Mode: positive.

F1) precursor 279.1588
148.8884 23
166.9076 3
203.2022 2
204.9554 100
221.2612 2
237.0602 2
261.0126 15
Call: Best ion formula, uncertain: C16H23O4+. This scan alone may not settle the call. Much of the strong signal is not assigned to this ion. Eluted at 42 s.

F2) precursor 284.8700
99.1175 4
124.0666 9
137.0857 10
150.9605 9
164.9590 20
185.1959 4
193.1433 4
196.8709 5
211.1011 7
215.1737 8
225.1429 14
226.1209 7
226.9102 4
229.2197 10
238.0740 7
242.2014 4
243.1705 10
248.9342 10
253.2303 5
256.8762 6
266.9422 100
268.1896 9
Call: Likely inorganic or metal-containing ion. This scan alone may not settle the call. (p = 0.78). Eluted at 93 s.

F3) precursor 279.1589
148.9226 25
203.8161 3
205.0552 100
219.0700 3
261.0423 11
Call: Ion formula C16H23O4+; adduct and structure open. This scan alone may not settle the call. Much of the strong signal is not assigned to this ion. Eluted at 78 s.

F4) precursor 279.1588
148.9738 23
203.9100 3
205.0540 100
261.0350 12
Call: Best ion formula, uncertain: C16H23O4+. This scan alone may not settle the call. Much of the strong signal is not assigned to this ion. Eluted at 125 s.

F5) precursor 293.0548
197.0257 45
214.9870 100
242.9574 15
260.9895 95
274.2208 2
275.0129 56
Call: Likely inorganic or metal-containing ion. This scan alone may not settle the call. (p = 0.78). Eluted at 138 s.

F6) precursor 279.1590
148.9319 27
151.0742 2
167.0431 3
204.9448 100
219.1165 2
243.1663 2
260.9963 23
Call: Best ion formula, uncertain: C16H23O4+. This scan alone may not settle the call. Much of the strong signal is not assigned to this ion. Eluted at 9 s.

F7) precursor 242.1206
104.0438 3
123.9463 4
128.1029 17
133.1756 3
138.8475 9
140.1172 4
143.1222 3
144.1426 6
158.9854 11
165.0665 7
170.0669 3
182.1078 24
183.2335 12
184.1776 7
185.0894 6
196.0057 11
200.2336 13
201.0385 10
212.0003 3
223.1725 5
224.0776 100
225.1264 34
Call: Best ion formula, uncertain: C12H20NO2S+. This scan alone may not settle the call. Much of the strong signal is not assigned to this ion. Eluted at 73 s.

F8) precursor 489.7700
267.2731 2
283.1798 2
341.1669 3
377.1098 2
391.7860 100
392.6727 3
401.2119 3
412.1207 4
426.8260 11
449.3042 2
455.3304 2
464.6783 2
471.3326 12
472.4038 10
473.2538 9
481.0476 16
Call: Likely inorganic or metal-containing ion. This scan alone may not settle the call. (p = 0.78). Eluted at 33 s.

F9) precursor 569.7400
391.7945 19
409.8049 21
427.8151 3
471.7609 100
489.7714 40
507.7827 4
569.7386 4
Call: Likely inorganic or metal-containing ion. (p = 0.80). Eluted at 26 s.

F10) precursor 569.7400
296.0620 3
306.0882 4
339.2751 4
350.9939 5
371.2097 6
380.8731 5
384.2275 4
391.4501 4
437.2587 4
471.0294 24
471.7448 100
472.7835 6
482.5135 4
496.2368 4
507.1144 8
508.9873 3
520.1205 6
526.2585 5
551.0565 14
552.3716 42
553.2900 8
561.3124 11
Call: Likely inorganic or metal-containing ion. This scan alone may not settle the call. (p = 0.78). Eluted at 86 s.

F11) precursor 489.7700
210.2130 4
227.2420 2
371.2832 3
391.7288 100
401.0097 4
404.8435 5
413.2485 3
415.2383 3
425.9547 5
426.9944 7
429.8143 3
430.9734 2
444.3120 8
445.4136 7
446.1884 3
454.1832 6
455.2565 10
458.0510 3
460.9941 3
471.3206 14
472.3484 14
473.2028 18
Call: Likely inorganic or metal-containing ion. This scan alone may not settle the call. (p = 0.78). Eluted at 126 s.

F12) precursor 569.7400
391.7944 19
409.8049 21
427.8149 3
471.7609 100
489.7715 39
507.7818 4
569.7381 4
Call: Likely inorganic or metal-containing ion. (p = 0.80). Eluted at 50 s.

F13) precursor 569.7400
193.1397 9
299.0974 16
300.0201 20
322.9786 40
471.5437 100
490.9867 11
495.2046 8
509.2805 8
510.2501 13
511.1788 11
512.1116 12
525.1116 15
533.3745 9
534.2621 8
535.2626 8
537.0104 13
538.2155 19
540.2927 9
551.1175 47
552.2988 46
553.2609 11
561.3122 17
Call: Likely inorganic or metal-containing ion. This scan alone may not settle the call. (p = 0.78). Eluted at 133 s.

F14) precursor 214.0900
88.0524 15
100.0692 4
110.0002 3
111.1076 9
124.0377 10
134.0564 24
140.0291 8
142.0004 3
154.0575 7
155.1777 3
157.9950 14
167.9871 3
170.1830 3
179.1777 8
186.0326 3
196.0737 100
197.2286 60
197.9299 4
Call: Best ion formula, uncertain: C10H16NO2S+. This scan alone may not settle the call. Much of the strong signal is not assigned to this ion. Eluted at 23 s.

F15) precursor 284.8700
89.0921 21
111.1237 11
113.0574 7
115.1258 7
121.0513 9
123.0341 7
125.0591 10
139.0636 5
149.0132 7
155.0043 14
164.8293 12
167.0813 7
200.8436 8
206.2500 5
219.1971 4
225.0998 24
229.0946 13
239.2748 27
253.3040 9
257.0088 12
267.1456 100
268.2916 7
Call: Likely inorganic or metal-containing ion. This scan alone may not settle the call. (p = 0.78). Eluted at 117 s.

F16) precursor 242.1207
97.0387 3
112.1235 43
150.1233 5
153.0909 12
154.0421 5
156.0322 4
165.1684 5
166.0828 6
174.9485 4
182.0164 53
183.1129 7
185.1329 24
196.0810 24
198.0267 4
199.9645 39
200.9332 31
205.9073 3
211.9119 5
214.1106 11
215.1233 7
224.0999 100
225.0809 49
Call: Best ion formula, uncertain: C12H20NO2S+. This scan alone may not settle the call. Much of the strong signal is not assigned to this ion. Eluted at 49 s.

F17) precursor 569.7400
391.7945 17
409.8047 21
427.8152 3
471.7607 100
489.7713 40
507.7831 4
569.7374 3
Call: Likely inorganic or metal-containing ion. (p = 0.80). Eluted at 3 s.

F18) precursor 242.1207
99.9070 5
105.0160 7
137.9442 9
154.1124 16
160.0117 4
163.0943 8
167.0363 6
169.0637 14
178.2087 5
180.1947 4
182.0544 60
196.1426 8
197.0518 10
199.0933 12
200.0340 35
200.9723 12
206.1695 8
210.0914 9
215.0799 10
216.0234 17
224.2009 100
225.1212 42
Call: Best ion formula, uncertain: C12H20NO2S+. This scan alone may not settle the call. Much of the strong signal is not assigned to this ion. Eluted at 97 s.

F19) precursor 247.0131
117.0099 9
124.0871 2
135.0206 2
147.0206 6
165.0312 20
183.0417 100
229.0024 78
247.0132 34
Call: Likely formula C5H12O7P2 ([M+H]+, ion C5H13O7P2+). Eluted at 136 s.

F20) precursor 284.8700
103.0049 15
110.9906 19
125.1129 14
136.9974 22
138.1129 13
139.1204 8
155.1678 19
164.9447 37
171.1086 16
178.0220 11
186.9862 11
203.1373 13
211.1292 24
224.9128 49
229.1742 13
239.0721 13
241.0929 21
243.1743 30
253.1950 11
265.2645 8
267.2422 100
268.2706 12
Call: Likely inorganic or metal-containing ion. This scan alone may not settle the call. (p = 0.78). Eluted at 46 s.

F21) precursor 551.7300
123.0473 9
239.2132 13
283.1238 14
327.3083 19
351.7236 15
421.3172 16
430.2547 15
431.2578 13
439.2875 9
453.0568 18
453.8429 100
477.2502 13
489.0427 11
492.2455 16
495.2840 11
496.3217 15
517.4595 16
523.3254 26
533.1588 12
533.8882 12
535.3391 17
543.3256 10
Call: Likely inorganic or metal-containing ion. This scan alone may not settle the call. (p = 0.78). Eluted at 81 s.

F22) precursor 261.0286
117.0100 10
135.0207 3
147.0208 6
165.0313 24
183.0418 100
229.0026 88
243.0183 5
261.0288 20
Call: Likely metal adduct ion. (p = 0.72). Eluted at 139 s.

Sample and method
Mass spectrometer: LTQ Velos ETD
Sample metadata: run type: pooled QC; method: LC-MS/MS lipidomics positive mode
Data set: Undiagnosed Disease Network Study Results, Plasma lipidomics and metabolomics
